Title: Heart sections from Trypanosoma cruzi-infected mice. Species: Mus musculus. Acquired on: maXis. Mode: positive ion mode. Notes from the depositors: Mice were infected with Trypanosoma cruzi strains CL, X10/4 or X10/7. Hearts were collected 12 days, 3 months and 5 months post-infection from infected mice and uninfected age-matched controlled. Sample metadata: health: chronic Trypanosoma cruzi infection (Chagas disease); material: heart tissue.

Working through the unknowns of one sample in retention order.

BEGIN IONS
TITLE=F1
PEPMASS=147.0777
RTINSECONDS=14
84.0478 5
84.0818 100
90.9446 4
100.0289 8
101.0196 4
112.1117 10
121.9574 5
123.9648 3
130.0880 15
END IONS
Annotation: Tentative composition C5H11N2O3+. A better scan would help confirm this.

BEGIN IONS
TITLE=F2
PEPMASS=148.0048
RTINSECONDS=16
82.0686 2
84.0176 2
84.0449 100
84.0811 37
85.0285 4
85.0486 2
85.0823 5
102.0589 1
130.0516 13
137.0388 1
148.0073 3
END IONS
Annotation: Tentative composition C2H7NNaO3S+. Another ion of the same compound would help confirm this. Much of the strong signal is not assigned to this ion.

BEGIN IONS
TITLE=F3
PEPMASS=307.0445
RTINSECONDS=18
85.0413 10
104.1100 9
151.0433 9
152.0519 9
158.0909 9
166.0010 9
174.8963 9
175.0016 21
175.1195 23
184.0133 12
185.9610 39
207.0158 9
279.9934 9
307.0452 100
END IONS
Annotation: Precursor loses C5H8O4 to 175.0016. Small ions: 85.0413 C3H5N2O+. No formula scored well. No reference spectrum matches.

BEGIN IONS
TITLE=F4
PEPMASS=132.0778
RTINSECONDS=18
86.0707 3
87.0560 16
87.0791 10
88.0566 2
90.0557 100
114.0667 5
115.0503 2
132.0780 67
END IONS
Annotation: Precursor loses CH3NO to 87.0560. Formula candidates: C4H10N3O2+ (score 0.72, explains 95%). Top candidate: [M+H]+ of C4H9N3O2. Assuming C4H10N3O2+: peaks explained: 114.0667 C4H8N3O+, 90.0557 C3H8NO2+, 87.0560 C3H7N2O+. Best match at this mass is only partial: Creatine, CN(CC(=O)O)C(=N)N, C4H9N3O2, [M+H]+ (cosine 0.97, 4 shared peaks).

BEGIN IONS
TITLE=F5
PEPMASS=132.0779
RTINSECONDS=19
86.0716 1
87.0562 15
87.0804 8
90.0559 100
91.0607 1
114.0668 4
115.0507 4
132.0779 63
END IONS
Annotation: Precursor loses CH3NO to 87.0562. Formula candidates: C4H10N3O2+ (score 0.70, explains 95%). Top candidate: [M+H]+ of C4H9N3O2. Assuming C4H10N3O2+: fragments: 90.0559 C3H8NO2+, 87.0562 C3H7N2O+. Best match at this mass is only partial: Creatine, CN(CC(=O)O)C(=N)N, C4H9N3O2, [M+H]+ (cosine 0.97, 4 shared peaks).

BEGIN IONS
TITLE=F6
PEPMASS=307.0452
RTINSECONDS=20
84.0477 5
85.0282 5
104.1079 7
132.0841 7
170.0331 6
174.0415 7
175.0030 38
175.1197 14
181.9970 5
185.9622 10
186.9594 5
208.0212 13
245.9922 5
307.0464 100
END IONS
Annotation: Precursor loses C5H8O4 to 175.0030. Small ions: 104.1079 C5H14NO+. Possible markers: 104.1079 (choline). No formula scored well. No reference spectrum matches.

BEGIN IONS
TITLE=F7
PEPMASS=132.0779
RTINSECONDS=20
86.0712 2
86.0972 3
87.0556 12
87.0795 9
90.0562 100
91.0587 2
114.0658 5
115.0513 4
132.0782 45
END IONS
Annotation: Formula candidates: C4H10N3O2+ (score 0.70, explains 88%). Top candidate: [M+H]+ of C4H9N3O2. Assuming C4H10N3O2+: peaks explained: 114.0658 C4H8N3O+, 90.0562 C3H8NO2+, 87.0556 C3H7N2O+. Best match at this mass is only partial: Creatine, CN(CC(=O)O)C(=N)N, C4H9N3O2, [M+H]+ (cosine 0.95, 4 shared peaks).

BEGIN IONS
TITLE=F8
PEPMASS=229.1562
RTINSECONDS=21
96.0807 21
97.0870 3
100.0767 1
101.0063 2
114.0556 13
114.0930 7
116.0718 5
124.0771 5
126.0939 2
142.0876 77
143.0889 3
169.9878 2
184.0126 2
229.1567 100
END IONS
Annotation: Tentatively Tmap, CC(C(=O)N1CCCC1C(=O)[O-])[N+](C)(C)C (C11H21N2O3, [M]+).
Candidates, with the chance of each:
  0.69 Tmap, CC(C(=O)N1CCCC1C(=O)[O-])[N+](C)(C)C as [M]+
  0.03 C[N+](C)(C)CCC(=O)N1CCCC1C(=O)O as [M]+ (in silico)
  0.28 not listed
Fragment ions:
  m/z 96.0807 C6H10N+ loss of C5H11NO3
  m/z 114.0556 C5H8NO2+ loss of C6H13NO
  m/z 114.0930 C6H12NO+ loss of C5H9NO2
  m/z 116.0718 C5H10NO2+ loss of C6H11NO
  m/z 124.0771 C7H10NO+ loss of C4H11NO2
  m/z 142.0876 C7H12NO2+ loss of C4H9NO
  m/z 229.1567 precursor

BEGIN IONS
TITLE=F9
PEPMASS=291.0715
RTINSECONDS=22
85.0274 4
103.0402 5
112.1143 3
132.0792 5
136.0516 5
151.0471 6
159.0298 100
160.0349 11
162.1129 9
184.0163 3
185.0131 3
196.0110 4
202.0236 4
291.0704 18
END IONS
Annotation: Tentatively Inosine, O=c1nc[nH]c2c1ncn2C1OC(CO)C(O)C1O (C10H12N4O5, [M+Na]+). A better scan would help confirm this.
Candidates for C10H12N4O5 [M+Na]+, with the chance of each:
  0.66 Inosine, O=c1nc[nH]c2c1ncn2C1OC(CO)C(O)C1O
  0.03 Allopurinol riboside, OCC1OC(n2ncc3c(O)ncnc32)C(O)C1O
  0.31 not listed
Fragment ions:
  m/z 103.0402 C4H7O3+ loss of C6H5N4NaO2
  m/z 132.0792 C7H11NNa+ loss of C3HN3O5
  m/z 136.0516 C6H6N3O+ loss of C4H6NNaO4
  m/z 291.0704 precursor

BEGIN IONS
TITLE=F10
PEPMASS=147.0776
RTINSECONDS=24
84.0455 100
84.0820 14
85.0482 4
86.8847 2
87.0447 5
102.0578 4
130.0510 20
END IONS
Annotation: [M+H]+ of C5H10N2O3, probably Glutamine, NC(=O)CCC(N)C(=O)O. Likely class: Carboxylic acids and derivatives.
Candidates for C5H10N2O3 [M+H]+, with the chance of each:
  0.90 Glutamine, NC(=O)CCC(N)C(=O)O
  0.10 not listed
Fragment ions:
  m/z 84.0455 C4H6NO+ loss of CH5NO2
  m/z 87.0447 C4H7O2+ loss of CH4N2O
  m/z 130.0510 C5H8NO3+ loss of NH3

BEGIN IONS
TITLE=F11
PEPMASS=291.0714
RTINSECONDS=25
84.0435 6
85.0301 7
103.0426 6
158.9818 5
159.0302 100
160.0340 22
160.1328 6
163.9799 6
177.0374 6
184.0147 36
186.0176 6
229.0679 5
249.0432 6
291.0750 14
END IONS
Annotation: Tentatively Inosine, O=c1nc[nH]c2c1ncn2C1OC(CO)C(O)C1O (C10H12N4O5, [M+Na]+). Likely class: Purine nucleosides. A better scan would help confirm this.
Candidates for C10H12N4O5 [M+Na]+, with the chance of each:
  0.69 Inosine, O=c1nc[nH]c2c1ncn2C1OC(CO)C(O)C1O
  0.04 Allopurinol riboside, OCC1OC(n2ncc3c(O)ncnc32)C(O)C1O
  0.27 not listed
Fragment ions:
  m/z 85.0301 C4H5O2+
  m/z 291.0750 precursor

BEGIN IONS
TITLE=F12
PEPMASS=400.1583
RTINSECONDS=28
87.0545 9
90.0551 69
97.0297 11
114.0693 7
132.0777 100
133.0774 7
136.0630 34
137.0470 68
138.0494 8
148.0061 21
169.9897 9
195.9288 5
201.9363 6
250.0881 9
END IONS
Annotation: Small ions: 97.0297 C5H5O2+, 90.0551 C3H8NO2+. No formula scored well. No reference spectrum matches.

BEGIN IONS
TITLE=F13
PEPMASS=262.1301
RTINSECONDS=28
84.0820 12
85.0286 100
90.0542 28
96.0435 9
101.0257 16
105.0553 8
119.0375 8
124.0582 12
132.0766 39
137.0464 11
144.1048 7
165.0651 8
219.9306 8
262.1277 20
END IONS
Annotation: Tentative composition C11H20NO6+. A better scan would help confirm this.
Fragment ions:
  m/z 84.0820 C5H10N+ loss of C6H10O6
  m/z 85.0286 C4H5O2+ loss of C7H15NO4
  m/z 105.0553 C4H9O3+ loss of C7H11NO3
  m/z 137.0464 C4H9O5+ loss of C7H11NO
  m/z 262.1277 precursor

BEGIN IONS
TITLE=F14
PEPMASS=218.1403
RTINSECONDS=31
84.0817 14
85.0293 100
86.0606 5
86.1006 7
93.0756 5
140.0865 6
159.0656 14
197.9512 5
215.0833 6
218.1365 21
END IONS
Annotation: Small ions: 86.0606 C4H8NO+, 85.0293 C4H5O2+, 84.0817 C5H10N+. Formula candidates: C10H20NO4+ (score 0.32, explains 62%). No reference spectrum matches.

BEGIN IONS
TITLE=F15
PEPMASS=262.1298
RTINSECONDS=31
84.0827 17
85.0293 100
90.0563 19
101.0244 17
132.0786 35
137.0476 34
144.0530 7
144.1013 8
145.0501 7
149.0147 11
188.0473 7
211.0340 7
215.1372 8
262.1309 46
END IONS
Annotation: Tentative composition C11H20NO6+.
Fragment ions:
  m/z 85.0293 C4H5O2+ loss of C7H15NO4
  m/z 90.0563 C3H8NO2+ loss of C8H12O4
  m/z 101.0244 C4H5O3+ loss of C7H15NO3
  m/z 137.0476 C7H7NO2+•
  m/z 145.0501 C6H9O4+ loss of C5H11NO2
  m/z 262.1309 precursor

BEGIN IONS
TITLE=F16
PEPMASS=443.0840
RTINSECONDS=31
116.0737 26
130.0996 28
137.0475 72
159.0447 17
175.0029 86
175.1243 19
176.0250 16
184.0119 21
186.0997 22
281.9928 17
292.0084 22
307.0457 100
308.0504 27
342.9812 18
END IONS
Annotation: No formula scored well. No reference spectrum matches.

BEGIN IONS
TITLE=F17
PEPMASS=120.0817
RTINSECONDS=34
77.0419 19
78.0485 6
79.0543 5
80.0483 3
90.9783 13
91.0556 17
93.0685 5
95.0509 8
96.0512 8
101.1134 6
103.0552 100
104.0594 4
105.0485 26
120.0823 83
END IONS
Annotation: The ion is C8H10N+. A better scan would help confirm this.
Fragment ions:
  m/z 79.0543 C6H7+ loss of C2H3N
  m/z 91.0556 C7H7+ loss of CH3N
  m/z 103.0552 C8H7+ loss of NH3
  m/z 120.0823 precursor

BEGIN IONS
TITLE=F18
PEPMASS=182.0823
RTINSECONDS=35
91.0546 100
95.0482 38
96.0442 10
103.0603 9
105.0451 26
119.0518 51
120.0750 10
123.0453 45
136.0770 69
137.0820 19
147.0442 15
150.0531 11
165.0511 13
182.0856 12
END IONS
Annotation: [M+H]+ of C9H11NO3, probably Tyrosine, NC(Cc1ccc(O)cc1)C(=O)O. Likely class: Carboxylic acids and derivatives. A better scan would help confirm this.
Candidates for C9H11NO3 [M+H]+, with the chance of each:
  0.83 Tyrosine, NC(Cc1ccc(O)cc1)C(=O)O
  0.17 not listed
Fragment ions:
  m/z 91.0546 C7H7+ benzyl/tropylium
  m/z 96.0442 C5H6NO+ loss of C4H6O2
  m/z 123.0453 C7H7O2+ loss of C2H5NO
  m/z 136.0770 C8H10NO+ tyrosine immonium
  m/z 147.0442 C9H7O2+ loss of H2O + NH3

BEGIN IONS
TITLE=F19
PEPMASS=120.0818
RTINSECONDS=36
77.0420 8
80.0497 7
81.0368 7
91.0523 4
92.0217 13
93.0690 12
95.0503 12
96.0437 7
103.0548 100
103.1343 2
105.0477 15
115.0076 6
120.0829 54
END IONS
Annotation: The ion is C8H10N+. A better scan would help confirm this.
Fragment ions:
  m/z 80.0497 C5H6N+ loss of C3H4
  m/z 103.0548 C8H7+ loss of NH3
  m/z 120.0829 precursor

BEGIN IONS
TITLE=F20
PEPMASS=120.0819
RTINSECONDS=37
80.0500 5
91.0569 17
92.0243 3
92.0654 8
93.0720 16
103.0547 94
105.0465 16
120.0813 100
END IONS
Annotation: Tentative composition C8H10N+. A better scan would help confirm this.
Fragment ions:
  m/z 80.0500 C5H6N+ loss of C3H4
  m/z 103.0547 C8H7+ loss of NH3
  m/z 120.0813 precursor

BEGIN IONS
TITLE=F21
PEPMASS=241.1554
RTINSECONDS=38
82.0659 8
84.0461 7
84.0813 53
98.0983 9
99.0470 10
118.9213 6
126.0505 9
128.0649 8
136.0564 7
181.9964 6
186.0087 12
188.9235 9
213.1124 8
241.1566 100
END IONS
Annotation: C12H21N2O3+; most likely C12H20N2O3 as [M+H]+. No structure assigned.
Fragment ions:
  m/z 82.0659 C5H8N+ loss of C7H13NO3
  m/z 84.0461 C4H6NO+ loss of C8H15NO2
  m/z 84.0813 C5H10N+ loss of C7H11NO3
  m/z 98.0983 C6H12N+ loss of C6H9NO3
  m/z 241.1566 precursor

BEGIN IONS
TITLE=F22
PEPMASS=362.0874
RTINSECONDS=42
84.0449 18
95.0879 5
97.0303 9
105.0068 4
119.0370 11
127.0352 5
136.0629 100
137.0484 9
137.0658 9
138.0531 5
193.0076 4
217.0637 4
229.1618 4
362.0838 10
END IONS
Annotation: C11H17N5O7P+; most likely C11H16N5O7P as [M+H]+. No structure assigned. A better scan would help confirm this.
Candidates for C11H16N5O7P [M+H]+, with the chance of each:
  0.16 COP(=O)(O)OCC1OC(n2cnc3c(N)ncnc32)C(O)C1O
  0.06 2'-O-methyladenosine 5'-monophosphate, COC1C(O)C(COP(=O)(O)O)OC1n1cnc2c(N)ncnc21
  0.06 COC1C(COP(=O)(O)O)OC(n2cnc3c(N)ncnc32)C1O
  0.72 not listed
Fragment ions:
  m/z 84.0449 C4H6NO+
  m/z 97.0303 C5H5O2+
  m/z 136.0629 C5H6N5+

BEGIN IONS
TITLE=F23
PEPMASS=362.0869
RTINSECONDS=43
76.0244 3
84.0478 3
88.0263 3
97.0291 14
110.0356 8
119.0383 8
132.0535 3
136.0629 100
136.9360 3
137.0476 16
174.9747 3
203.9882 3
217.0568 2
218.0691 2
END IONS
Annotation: C11H17N5O7P+; most likely C11H16N5O7P as [M+H]+. No structure assigned.
Candidates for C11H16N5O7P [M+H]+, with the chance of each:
  0.30 COP(=O)(O)OCC1OC(n2cnc3c(N)ncnc32)C(O)C1O
  0.70 not listed
Fragment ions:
  m/z 97.0291 C5H5O2+
  m/z 110.0356 C4H4N3O+
  m/z 136.0629 C5H6N5+

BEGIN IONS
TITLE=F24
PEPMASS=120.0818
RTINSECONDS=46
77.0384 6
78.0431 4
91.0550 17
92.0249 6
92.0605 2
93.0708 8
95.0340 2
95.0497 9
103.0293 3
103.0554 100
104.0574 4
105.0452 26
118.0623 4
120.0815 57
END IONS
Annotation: Tentative composition C8H10N+. A better scan would help confirm this.
Fragment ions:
  m/z 77.0384 C6H5+ loss of C2H5N
  m/z 91.0550 C7H7+ loss of CH3N
  m/z 93.0708 C7H9+ loss of HCN
  m/z 103.0554 C8H7+ loss of NH3
  m/z 120.0815 precursor

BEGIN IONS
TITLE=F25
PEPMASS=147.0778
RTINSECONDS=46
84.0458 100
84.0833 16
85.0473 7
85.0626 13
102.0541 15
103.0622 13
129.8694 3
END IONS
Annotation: Tentatively Glutamine, NC(=O)CCC(N)C(=O)O (C5H10N2O3, [M+H]+). A better scan would help confirm this.
Candidates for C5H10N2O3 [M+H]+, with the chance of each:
  0.59 Glutamine, NC(=O)CCC(N)C(=O)O
  0.41 not listed
Fragment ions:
  m/z 84.0458 C4H6NO+ loss of CH5NO2

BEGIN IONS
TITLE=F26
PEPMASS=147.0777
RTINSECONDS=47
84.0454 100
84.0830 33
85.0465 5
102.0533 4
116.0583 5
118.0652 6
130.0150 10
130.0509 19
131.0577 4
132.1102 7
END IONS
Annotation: [M+H]+ of C5H10N2O3, probably Glutamine, NC(=O)CCC(N)C(=O)O. Likely class: Carboxylic acids and derivatives.
Candidates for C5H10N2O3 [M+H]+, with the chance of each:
  0.87 Glutamine, NC(=O)CCC(N)C(=O)O
  0.13 not listed
Fragment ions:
  m/z 84.0454 C4H6NO+ loss of CH5NO2
  m/z 130.0509 C5H8NO3+ loss of NH3

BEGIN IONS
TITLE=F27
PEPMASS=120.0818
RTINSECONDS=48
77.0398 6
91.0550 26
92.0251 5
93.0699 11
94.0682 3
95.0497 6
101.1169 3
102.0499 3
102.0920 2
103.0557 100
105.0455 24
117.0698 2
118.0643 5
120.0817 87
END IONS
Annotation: The ion is C8H10N+. A better scan would help confirm this.
Fragment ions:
  m/z 77.0398 C6H5+ loss of C2H5N
  m/z 91.0550 C7H7+ loss of CH3N
  m/z 93.0699 C7H9+ loss of HCN
  m/z 103.0557 C8H7+ loss of NH3
  m/z 120.0817 precursor

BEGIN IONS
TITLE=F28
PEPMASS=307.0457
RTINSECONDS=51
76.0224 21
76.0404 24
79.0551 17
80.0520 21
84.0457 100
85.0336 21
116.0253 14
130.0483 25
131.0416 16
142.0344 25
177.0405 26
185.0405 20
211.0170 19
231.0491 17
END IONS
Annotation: Small ions: 84.0457 C4H6NO+, 79.0551 C6H7+, 76.0404 C2H6NO2+. Possible markers: 84.0457 (glutamate or glutamine fragment). No formula scored well. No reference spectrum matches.

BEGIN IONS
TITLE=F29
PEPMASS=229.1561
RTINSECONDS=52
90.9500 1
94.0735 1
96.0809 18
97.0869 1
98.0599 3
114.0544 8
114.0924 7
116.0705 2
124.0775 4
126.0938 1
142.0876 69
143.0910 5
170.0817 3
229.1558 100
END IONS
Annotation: Tentatively Tmap, CC(C(=O)N1CCCC1C(=O)[O-])[N+](C)(C)C (C11H21N2O3, [M]+).
Candidates, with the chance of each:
  0.69 Tmap, CC(C(=O)N1CCCC1C(=O)[O-])[N+](C)(C)C as [M]+
  0.03 C[N+](C)(C)CCC(=O)N1CCCC1C(=O)O as [M]+ (in silico)
  0.28 not listed
Fragment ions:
  m/z 96.0809 C6H10N+ loss of C5H11NO3
  m/z 98.0599 C5H8NO+ loss of C6H13NO2
  m/z 114.0924 C6H12NO+ loss of C5H9NO2
  m/z 124.0775 C7H10NO+ loss of C4H11NO2
  m/z 142.0876 C7H12NO2+ loss of C4H9NO
  m/z 170.0817 C8H12NO3+ loss of C3H9N
  m/z 229.1558 precursor
